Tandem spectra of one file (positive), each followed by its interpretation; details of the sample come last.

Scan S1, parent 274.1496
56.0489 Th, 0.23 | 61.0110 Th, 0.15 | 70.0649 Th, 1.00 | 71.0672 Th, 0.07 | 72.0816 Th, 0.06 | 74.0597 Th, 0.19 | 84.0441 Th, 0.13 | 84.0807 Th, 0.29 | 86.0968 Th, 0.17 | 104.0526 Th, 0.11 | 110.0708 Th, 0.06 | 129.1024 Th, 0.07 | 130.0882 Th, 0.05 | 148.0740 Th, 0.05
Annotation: By mass alone: 129.1024 C6H13N2O+, 110.0708 C5H8N3+, 74.0597 C3H8NO+, 70.0649 C4H8N+, 56.0489 C3H6N+. tR 5.1 min.

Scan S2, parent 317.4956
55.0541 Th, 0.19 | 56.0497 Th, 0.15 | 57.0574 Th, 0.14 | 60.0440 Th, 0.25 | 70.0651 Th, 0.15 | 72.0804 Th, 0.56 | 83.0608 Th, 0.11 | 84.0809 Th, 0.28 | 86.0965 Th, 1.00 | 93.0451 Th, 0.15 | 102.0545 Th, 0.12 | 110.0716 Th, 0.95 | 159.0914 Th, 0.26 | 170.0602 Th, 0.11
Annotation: By mass alone: 110.0716 C5H8N3+, 102.0545 C4H8NO2+, 93.0451 C5H5N2+, 86.0965 C5H12N+, 84.0809 C5H10N+, 83.0608 C4H7N2+, 72.0804 C4H10N+, 70.0651 C4H8N+, 60.0440 C2H6NO+, 56.0497 C3H6N+, 55.0541 C4H7+. tR 5.2 min.

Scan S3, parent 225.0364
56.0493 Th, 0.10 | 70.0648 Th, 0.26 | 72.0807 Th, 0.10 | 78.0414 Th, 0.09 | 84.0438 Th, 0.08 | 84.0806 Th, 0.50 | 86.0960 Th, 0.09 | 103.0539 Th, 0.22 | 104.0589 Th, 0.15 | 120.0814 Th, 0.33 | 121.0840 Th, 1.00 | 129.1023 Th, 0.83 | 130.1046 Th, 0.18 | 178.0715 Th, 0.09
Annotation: Unknown. tR 5.4 min.

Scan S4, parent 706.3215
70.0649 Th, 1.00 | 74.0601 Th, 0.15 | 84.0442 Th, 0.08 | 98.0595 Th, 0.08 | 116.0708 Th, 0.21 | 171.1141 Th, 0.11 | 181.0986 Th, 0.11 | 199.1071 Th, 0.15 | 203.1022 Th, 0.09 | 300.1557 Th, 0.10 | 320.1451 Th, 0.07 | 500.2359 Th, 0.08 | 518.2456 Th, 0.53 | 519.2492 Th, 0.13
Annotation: By mass alone: 116.0708 C5H10NO2+, 84.0442 C4H6NO+, 74.0601 C3H8NO+, 70.0649 C4H8N+. tR 5.8 min.

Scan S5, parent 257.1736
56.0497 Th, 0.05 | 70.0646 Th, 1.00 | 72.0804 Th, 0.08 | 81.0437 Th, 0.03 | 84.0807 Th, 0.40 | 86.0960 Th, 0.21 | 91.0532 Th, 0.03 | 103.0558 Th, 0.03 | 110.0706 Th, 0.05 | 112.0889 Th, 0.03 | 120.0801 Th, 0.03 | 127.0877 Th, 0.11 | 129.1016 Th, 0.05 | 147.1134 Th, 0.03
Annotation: By mass alone: 86.0960 C5H12N+, 84.0807 C5H10N+, 72.0804 C4H10N+, 70.0646 C4H8N+. tR 6.4 min.

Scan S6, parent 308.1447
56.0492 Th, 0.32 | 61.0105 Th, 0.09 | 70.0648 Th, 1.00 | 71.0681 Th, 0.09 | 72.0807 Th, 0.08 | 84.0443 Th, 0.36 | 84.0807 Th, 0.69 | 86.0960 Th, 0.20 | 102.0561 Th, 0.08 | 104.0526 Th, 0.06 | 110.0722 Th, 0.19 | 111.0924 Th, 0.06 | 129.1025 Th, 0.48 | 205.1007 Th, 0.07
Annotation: By mass alone: 129.1025 C6H13N2O+, 111.0924 C6H11N2+, 86.0960 C5H12N+, 84.0807 C5H10N+, 84.0443 C4H6NO+, 72.0807 C4H10N+, 70.0648 C4H8N+, 56.0492 C3H6N+. tR 6.6 min.

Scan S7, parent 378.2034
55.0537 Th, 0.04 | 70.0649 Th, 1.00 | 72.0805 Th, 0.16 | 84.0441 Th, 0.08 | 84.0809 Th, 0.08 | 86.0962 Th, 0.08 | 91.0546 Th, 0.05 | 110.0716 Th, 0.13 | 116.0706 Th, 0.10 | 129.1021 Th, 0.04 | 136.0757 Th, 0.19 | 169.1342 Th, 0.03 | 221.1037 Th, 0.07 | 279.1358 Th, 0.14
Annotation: Tentative composition C19H28N3O5+. This scan alone may not settle the call. tR 6.8 min.
Peak assignments: 70.0649 = C4H8N+ | 72.0805 = C4H10N+ | 84.0441 = C4H6NO+ | 84.0809 = C5H10N+ | 86.0962 = C5H12N+ | 91.0546 = C7H7+ | 110.0716 = C5H8N3+ | 116.0706 = C5H10NO2+ | 136.0757 = C8H10NO+
Candidates for C19H27N3O5 [M+H]+, with the chance of each: Val-Tyr-Pro, CC(C)C(N)C(=O)NC(Cc1ccc(O)cc1)C(=O)N1CCCC1C(=O)O, p=0.17 | Tyr-Val-Pro, CC(C)C(NC(=O)C(N)Cc1ccc(O)cc1)C(=O)N1CCCC1C(=O)O, p=0.12 | not listed, p=0.71

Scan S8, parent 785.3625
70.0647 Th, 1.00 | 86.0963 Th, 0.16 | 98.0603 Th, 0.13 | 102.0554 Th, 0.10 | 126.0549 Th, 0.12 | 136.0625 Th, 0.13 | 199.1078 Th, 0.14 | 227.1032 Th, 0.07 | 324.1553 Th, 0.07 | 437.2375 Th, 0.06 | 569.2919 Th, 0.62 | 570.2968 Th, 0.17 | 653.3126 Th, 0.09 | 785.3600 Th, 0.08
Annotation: By mass alone: 126.0549 C6H8NO2+, 102.0554 C4H8NO2+, 98.0603 C5H8NO+, 86.0963 C5H12N+, 70.0647 C4H8N+. tR 7.0 min.

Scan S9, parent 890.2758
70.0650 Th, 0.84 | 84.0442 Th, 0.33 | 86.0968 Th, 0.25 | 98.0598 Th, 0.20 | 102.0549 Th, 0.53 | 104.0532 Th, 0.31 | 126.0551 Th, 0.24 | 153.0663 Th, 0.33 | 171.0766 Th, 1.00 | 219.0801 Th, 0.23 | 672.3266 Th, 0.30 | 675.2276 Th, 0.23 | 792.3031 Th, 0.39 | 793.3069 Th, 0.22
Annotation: By mass alone: 171.0766 C7H11N2O3+, 153.0663 C7H9N2O2+, 126.0551 C6H8NO2+, 102.0549 C4H8NO2+, 98.0598 C5H8NO+, 86.0968 C5H12N+, 84.0442 C4H6NO+, 70.0650 C4H8N+. tR 7.1 min.

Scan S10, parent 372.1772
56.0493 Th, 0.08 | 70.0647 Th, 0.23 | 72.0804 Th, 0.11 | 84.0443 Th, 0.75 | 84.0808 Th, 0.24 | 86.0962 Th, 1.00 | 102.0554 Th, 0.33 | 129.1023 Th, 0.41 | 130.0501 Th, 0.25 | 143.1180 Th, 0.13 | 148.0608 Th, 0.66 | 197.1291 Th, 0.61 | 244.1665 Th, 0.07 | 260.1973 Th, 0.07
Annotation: C16H26N3O7+; most likely C16H25N3O7 as [M+H]+. No structure assigned. Class: Polypeptides. tR 7.1 min.
Peak assignments: 56.0493 = C3H6N+ | 70.0647 = C4H8N+ | 72.0804 = C4H10N+ | 84.0443 = C4H6NO+ | 84.0808 = C5H10N+ | 86.0962 = C5H12N+ | 102.0554 = C4H8NO2+ | 129.1023 = C6H13N2O+ | 130.0501 = C5H8NO3+ | 143.1180 = C7H15N2O+ | 148.0608 = C5H10NO4+ | 197.1291 = C10H17N2O2+ | 244.1665 = C11H22N3O3+
Candidates, with the chance of each: CC(C)CC(NC(=O)C1CCC(=O)N1)C(=O)NC(CCC(=O)O)C(=O)O as [M+H]+ (in silico), p=0.15 | Glu-Leu-Glu, CC(C)CC(NC(=O)C(N)CCC(=O)O)C(=O)NC(CCC(=O)O)C(=O)O as [M+H-H2O]+, p=0.10 | not listed, p=0.75

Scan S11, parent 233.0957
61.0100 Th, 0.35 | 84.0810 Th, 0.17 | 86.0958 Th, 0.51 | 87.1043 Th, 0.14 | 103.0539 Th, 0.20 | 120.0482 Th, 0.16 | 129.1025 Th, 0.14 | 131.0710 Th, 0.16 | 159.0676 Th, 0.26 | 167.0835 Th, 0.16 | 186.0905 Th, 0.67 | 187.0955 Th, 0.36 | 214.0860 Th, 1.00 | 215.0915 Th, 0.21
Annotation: Tentative composition C9H17N2O3S+. This spectrum alone may not be enough to confirm it. tR 7.7 min.

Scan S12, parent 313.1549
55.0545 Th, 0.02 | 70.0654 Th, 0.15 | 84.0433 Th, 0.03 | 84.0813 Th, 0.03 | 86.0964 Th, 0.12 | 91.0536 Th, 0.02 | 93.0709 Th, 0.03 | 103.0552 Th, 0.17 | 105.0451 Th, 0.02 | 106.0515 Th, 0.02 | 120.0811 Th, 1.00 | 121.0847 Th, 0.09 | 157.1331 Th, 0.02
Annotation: [M+H]+ of C18H20N2O3; probably Phe-Phe, NC(Cc1ccccc1)C(=O)NC(Cc1ccccc1)C(=O)O or a near isomer. Class: Carboxylic acids and derivatives. tR 8.3 min.
Peak assignments: 70.0654 = C4H8N+ | 86.0964 = C5H12N+ | 103.0552 = C8H7+ | 120.0811 = C8H10N+
Candidates for C18H20N2O3 [M+H]+, with the chance of each: Phe-Phe, NC(Cc1ccccc1)C(=O)NC(Cc1ccccc1)C(=O)O, p=0.80 | not listed, p=0.20

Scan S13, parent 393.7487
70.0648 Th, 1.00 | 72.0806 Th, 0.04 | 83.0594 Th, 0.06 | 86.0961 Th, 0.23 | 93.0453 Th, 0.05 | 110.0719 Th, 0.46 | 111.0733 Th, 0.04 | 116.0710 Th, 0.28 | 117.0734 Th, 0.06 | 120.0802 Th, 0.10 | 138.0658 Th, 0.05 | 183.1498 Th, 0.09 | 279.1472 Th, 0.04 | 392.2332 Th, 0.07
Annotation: By mass alone: 116.0710 C5H10NO2+, 86.0961 C5H12N+, 70.0648 C4H8N+. tR 9.4 min.

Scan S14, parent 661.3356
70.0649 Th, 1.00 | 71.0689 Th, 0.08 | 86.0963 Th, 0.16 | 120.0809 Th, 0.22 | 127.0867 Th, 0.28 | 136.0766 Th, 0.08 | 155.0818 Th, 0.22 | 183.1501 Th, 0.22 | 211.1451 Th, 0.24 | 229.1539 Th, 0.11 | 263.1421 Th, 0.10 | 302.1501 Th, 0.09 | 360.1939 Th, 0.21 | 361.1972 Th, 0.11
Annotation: Tentative composition C32H49N6O7S+. tR 9.7 min.
Peak assignments: 70.0649 = C4H8N+ | 86.0963 = C5H12N+ | 120.0809 = C8H10N+ | 127.0867 = C6H11N2O+ | 136.0766 = C8H10NO+ | 155.0818 = C7H11N2O2+ | 183.1501 = C10H19N2O+ | 211.1451 = C11H19N2O2+ | 361.1972 = C16H29N2O7+

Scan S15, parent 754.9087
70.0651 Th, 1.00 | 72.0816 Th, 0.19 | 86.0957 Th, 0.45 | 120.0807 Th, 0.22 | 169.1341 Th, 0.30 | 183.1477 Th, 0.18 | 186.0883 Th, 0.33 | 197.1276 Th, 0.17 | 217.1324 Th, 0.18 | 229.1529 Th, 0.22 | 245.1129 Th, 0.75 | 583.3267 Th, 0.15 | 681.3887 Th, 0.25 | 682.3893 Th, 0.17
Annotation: By mass alone: 169.1341 C9H17N2O+, 120.0807 C8H10N+, 70.0651 C4H8N+. tR 10.2 min.

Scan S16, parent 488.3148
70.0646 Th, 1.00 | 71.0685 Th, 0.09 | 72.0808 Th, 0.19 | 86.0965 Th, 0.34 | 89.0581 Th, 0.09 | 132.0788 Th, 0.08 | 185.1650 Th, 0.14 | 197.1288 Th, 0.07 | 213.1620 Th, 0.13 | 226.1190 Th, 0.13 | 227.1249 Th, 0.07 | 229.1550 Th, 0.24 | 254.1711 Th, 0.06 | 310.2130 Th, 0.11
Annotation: By mass alone: 86.0965 C5H12N+, 72.0808 C4H10N+, 70.0646 C4H8N+. tR 10.4 min.

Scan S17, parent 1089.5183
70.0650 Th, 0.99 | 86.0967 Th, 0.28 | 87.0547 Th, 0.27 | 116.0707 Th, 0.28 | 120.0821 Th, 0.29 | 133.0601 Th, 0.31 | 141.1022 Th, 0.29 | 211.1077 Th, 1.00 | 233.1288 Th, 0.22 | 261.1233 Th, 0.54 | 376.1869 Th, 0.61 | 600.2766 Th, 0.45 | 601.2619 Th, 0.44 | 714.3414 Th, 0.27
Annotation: By mass alone: 141.1022 C7H13N2O+, 116.0707 C5H10NO2+, 86.0967 C5H12N+, 70.0650 C4H8N+. tR 10.4 min.

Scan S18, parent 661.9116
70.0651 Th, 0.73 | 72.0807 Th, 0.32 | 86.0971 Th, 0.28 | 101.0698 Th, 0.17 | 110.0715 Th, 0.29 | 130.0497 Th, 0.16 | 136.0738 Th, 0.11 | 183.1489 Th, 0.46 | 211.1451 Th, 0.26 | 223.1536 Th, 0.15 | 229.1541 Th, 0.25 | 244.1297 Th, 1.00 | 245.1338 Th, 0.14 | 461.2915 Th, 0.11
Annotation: By mass alone: 130.0497 C5H8NO3+, 110.0715 C5H8N3+, 86.0971 C5H12N+, 72.0807 C4H10N+, 70.0651 C4H8N+. tR 10.4 min.

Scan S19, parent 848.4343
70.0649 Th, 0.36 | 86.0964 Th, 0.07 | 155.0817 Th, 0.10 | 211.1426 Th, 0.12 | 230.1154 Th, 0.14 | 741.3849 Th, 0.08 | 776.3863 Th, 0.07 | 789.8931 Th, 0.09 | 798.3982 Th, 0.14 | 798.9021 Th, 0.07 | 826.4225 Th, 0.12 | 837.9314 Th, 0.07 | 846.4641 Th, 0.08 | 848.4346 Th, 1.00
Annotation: By mass alone: 155.0817 C7H11N2O2+, 86.0964 C5H12N+, 70.0649 C4H8N+. tR 10.6 min.

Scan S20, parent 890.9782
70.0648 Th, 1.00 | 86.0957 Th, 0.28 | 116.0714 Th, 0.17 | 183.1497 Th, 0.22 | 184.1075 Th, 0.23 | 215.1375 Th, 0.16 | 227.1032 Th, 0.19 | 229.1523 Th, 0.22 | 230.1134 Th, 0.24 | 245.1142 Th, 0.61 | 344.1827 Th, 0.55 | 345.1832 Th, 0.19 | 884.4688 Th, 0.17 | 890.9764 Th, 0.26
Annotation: By mass alone: 70.0648 C4H8N+. tR 10.8 min.

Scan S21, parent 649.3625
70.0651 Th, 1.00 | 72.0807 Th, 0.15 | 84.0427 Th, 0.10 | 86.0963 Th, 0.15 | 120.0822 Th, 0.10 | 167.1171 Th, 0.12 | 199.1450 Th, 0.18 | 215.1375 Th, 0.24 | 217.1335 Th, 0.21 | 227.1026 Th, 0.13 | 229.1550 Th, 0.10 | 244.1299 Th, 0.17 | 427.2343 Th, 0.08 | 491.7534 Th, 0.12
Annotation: By mass alone: 86.0963 C5H12N+, 72.0807 C4H10N+, 70.0651 C4H8N+. tR 10.9 min.

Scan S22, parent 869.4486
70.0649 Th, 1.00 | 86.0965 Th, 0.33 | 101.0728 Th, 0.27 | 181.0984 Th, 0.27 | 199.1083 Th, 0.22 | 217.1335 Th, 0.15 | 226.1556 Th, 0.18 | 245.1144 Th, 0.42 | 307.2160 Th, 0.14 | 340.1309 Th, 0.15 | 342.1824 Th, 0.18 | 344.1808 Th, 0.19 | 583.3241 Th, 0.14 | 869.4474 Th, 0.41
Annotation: By mass alone: 86.0965 C5H12N+, 70.0649 C4H8N+. tR 11.1 min.

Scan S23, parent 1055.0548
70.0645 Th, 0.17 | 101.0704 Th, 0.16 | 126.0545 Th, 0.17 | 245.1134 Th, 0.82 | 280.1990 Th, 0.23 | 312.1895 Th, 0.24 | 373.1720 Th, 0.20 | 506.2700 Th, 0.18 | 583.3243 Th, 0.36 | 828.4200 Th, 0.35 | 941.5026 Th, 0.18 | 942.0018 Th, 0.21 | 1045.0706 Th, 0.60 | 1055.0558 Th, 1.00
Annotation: Unassigned. tR 11.1 min.

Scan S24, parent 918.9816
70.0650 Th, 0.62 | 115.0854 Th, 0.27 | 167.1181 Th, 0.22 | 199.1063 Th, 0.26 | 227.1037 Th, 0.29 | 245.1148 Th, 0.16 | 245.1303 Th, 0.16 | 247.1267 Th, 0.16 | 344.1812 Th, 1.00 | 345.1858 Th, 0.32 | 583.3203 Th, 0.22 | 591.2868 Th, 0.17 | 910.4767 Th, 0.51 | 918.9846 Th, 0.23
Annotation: By mass alone: 167.1181 C9H15N2O+, 70.0650 C4H8N+. tR 11.4 min.

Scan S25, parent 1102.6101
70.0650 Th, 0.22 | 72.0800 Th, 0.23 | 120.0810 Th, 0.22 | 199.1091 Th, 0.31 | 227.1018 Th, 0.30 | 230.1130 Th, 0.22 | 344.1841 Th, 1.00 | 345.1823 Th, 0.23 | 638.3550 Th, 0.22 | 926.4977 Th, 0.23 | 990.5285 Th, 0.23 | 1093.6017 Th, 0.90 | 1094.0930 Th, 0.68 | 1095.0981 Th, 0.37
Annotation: By mass alone: 120.0810 C8H10N+, 70.0650 C4H8N+. tR 11.4 min.

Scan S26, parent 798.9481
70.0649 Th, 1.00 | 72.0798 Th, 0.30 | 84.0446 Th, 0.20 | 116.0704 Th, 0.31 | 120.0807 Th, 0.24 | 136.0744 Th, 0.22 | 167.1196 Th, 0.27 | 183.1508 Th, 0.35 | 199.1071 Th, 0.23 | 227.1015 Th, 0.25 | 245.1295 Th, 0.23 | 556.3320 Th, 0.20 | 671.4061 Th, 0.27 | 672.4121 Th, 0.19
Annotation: By mass alone: 120.0807 C8H10N+, 116.0704 C5H10NO2+, 84.0446 C4H6NO+, 70.0649 C4H8N+. tR 11.5 min.

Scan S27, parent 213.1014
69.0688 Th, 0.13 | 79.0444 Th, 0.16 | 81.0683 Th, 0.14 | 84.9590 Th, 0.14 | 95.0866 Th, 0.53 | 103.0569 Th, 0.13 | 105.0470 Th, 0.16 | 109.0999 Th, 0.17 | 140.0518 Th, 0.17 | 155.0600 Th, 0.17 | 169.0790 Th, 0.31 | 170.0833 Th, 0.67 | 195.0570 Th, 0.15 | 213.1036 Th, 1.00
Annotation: Composition C13H13N2O+; not identified further. This scan alone may not settle the call. tR 11.6 min.

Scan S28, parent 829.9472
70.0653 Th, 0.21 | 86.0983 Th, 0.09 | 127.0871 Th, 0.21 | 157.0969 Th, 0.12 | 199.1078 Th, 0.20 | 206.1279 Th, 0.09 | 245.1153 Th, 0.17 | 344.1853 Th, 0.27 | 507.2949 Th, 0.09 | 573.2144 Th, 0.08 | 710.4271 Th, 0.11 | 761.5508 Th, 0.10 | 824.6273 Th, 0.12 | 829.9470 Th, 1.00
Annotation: By mass alone: 127.0871 C6H11N2O+, 70.0653 C4H8N+. tR 11.7 min.

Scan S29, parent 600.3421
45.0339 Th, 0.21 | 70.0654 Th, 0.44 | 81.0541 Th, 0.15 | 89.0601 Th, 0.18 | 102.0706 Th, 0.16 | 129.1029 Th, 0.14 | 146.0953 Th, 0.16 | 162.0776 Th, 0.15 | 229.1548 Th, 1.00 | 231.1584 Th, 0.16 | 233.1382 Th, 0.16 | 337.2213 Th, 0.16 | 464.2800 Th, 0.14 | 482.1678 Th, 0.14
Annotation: By mass alone: 162.0776 C7H8N5+, 129.1029 C6H13N2O+, 89.0601 C4H9O2+, 70.0654 C4H8N+, 45.0339 C2H5O+. tR 12.2 min.

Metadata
Sample origin: Pseudomonas aeruginosa
Instrument: timsTOF Pro
Study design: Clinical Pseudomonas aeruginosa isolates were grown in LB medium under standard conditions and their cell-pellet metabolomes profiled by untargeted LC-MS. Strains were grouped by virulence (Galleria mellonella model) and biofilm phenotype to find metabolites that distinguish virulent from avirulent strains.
Medium: LB medium
Method: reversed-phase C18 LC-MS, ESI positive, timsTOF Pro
Strain: isolate CH4528
Material: bacterial cell pellet
Time: grown to OD600 about 2
Extract: methanol
Title: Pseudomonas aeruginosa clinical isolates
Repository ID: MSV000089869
